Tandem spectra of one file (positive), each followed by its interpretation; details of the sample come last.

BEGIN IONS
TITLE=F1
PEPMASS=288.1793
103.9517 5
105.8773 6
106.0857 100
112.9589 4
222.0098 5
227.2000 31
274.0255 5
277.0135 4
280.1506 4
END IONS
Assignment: Tentative composition C14H26NO5+. Estimated probability 0.83. Elutes at 1.9 min.
Peak formulas, by exact mass: 106.0857: C4H12NO2+

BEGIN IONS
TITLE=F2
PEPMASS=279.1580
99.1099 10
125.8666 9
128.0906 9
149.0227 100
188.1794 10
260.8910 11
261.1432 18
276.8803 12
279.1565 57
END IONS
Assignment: Ion C16H23O4+, likely [M+H]+ of C16H22O4; structure open. Estimated probability 0.88. Elutes at 2.5 min.
Peak formulas, by exact mass: 149.0227: C8H5O3+ | 279.1565: precursor
Chance of each structure for C16H22O4 [M+H]+: Octyl hydrogen phthalate, CCCCCCCCOC(=O)c1ccccc1C(=O)O, p=0.20 | Dibutyl phthalate, CCCCOC(=O)c1ccccc1C(=O)OCCCC, p=0.05 | Diisobutyl phthalate, CC(C)COC(=O)c1ccccc1C(=O)OCC(C)C, p=0.04 | none of these, p=0.71

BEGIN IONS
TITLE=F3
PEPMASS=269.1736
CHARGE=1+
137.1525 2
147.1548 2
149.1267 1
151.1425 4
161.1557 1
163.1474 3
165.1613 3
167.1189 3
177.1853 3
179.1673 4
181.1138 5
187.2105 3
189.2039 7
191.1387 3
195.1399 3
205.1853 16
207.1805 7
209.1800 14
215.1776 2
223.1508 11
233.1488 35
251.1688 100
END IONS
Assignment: Composition C15H25O4+; not identified further. This scan alone may not settle the call. Some main peaks are unassigned, so the spectrum may be mixed. Elutes at 2.7 min.

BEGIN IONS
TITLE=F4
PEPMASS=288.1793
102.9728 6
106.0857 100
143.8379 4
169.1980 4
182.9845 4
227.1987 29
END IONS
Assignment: Tentative composition C14H26NO5+. Estimated probability 0.51. Elutes at 0.7 min.
Peak formulas, by exact mass: 106.0857: C4H12NO2+

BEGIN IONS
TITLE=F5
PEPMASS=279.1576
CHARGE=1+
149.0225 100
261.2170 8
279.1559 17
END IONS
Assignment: Ion C16H23O4+, likely [M+H]+ of C16H22O4; structure open. Likely class: Benzene and substituted derivatives. This scan alone may not settle the call. Estimated probability 0.73. Elutes at 0.4 min.
Peak formulas, by exact mass: 149.0225: C8H5O3+ | 279.1559: precursor
Chance of each structure for C16H22O4 [M+H]+: Diisobutyl phthalate, CC(C)COC(=O)c1ccccc1C(=O)OCC(C)C, p=0.24 | Dibutyl phthalate, CCCCOC(=O)c1ccccc1C(=O)OCCCC, p=0.06 | Octyl hydrogen phthalate, CCCCCCCCOC(=O)c1ccccc1C(=O)O, p=0.05 | none of these, p=0.65

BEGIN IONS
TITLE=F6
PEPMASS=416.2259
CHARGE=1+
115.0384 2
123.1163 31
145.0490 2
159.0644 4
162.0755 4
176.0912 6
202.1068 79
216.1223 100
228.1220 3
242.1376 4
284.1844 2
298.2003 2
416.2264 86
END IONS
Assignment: Tentative composition C20H34NO8+. Estimated probability 0.51. Elutes at 2.8 min.
Peak formulas, by exact mass: 123.1163: C9H15+ | 159.0644: C7H11O4+ | 162.0755: C6H12NO4+ | 176.0912: C7H14NO4+ | 202.1068: C9H16NO4+ | 216.1223: C10H18NO4+ | 242.1376: C12H20NO4+ | 416.2264: precursor

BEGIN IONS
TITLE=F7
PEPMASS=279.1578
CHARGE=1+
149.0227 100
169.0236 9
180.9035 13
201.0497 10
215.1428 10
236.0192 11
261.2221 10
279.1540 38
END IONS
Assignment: Tentative composition C16H23O4+. Estimated probability 0.68. Elutes at 1.4 min.
Peak formulas, by exact mass: 149.0227: C8H5O3+ | 215.1428: C15H19O+
Chance of each structure for C16H22O4 [M+H]+: Dibutyl phthalate, CCCCOC(=O)c1ccccc1C(=O)OCCCC, p=0.05 | Diisobutyl phthalate, CC(C)COC(=O)c1ccccc1C(=O)OCC(C)C, p=0.04 | Octyl hydrogen phthalate, CCCCCCCCOC(=O)c1ccccc1C(=O)O, p=0.04 | MEHP, CCCCC(CC)COC(=O)c1ccccc1C(=O)O, p=0.03 | none of these, p=0.84

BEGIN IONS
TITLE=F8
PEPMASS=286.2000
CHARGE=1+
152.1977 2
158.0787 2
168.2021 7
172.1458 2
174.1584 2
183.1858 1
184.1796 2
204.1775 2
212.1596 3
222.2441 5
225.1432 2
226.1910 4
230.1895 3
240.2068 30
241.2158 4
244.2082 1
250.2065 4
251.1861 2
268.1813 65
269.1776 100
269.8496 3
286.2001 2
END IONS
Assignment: Composition C15H28NO4+; not identified further. This scan alone may not settle the call. Elutes at 2.8 min.

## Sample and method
Sample origin: Homo sapiens
Instrument: LTQ Orbitrap Velos
Time: 36 h
Extract: MPLEx chloroform phase (lipids)
Method: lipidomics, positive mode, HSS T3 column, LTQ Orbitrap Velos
Treatment: icMERS-CoV infection
Material: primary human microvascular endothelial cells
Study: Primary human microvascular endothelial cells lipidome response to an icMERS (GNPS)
Keywords: omics, lipidomics, MERS-CoV
Accession: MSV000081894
